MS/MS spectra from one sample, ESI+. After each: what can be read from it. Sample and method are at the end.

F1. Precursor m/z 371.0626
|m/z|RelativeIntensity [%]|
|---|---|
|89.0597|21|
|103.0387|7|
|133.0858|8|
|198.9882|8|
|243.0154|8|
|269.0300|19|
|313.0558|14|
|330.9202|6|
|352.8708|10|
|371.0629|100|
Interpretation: Fragments with one fitting formula: 103.0387 C4H7O3+, 89.0597 C4H9O2+. RT = 103 s

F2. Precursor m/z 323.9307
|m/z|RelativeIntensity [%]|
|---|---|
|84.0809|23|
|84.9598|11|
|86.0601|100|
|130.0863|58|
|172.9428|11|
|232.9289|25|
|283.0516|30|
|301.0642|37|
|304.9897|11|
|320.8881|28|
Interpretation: Likely inorganic or metal-containing ion. This scan alone may not settle the call. RT = 124 s

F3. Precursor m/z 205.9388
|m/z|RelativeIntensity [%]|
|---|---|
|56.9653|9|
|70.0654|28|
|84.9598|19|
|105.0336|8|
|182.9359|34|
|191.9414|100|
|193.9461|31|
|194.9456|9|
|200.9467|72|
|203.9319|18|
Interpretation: Likely inorganic or metal-containing ion. RT = 106 s

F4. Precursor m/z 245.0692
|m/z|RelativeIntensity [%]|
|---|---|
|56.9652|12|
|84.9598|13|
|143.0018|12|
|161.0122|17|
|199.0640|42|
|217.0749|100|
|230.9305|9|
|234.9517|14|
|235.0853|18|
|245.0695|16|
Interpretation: Losses from the precursor: CO to 217.0749, CH2O2 to 199.0640. Ranked ion formulas (unconfirmed): C8H13N4O3S+ (score 0.48, explains 63%). RT = 92 s

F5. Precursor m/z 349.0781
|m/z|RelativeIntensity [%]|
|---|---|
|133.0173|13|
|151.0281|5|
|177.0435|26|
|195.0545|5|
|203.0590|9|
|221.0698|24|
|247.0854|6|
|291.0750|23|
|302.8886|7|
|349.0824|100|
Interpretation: Reads as calcium adduct ion (CaC12H21O9+). RT = 87 s

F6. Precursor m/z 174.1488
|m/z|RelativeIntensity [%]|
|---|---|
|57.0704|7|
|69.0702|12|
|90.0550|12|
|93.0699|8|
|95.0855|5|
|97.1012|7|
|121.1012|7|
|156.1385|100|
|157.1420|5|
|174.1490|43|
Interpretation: Tentatively 9-aminononanoic acid, NCCCCCCCCC(=O)O (C9H19NO2, [M+H]+). RT = 122 s.
Ranked candidates for C9H19NO2 [M+H]+: 9-aminononanoic acid, NCCCCCCCCC(=O)O 0.65 | none of these 0.35
Fragment ions: 57.0704 C4H9+ | 69.0702 C5H9+ | 90.0550 C3H8NO2+ (loss of C6H12) | 93.0699 C7H9+ (loss of C2H11NO2) | 95.0855 C7H11+ (loss of C2H9NO2) | 97.1012 C7H13+ (loss of C2H7NO2) | 121.1012 C9H13+ (loss of 2 H2O + NH3) | 156.1385 C9H18NO+ (loss of H2O) | 174.1490 C9H20NO2+ (precursor)

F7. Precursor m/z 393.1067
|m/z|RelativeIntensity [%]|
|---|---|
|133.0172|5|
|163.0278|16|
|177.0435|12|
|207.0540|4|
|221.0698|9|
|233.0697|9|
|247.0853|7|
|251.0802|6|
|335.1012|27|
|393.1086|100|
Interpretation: Ranked ion formulas (unconfirmed): C13H21N4O8S+ (score 0.18, explains 93%). RT = 134 s

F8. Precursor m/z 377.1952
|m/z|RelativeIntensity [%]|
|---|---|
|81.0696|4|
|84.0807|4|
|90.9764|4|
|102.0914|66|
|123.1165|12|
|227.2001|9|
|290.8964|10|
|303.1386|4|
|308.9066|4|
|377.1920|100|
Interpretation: Fragments with one fitting formula: 123.1165 C9H15+, 102.0914 C5H12NO+, 84.0807 C5H10N+, 81.0696 C6H9+. RT = 113 s

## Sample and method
Source: Homo sapiens
MS platform: Q Exactive
Study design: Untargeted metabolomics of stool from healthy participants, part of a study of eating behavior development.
Method: C18 RP-UHPLC, Q Exactive, positive mode
Extract: ethanol-water (9:1)
Clinical group: healthy
Material: stool
Title: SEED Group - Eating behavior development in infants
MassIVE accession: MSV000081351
